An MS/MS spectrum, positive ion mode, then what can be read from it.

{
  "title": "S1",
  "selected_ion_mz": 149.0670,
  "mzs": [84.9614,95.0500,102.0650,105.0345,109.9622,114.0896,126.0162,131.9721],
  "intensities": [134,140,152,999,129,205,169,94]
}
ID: Fragments with one fitting formula: 102.0650 C3H8N3O+. Formula: undetermined. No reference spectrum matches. Retention 3.3 min.

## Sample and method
Source: Homo sapiens
Mass spectrometer: impact
This injection: method: C18 reverse phase, ESI positive, Maxis Impact HD; extract: ethanol-water (9:1); time: day 0; clinical group: healthy; material: feces
Project: Malawi Legume Study
Repository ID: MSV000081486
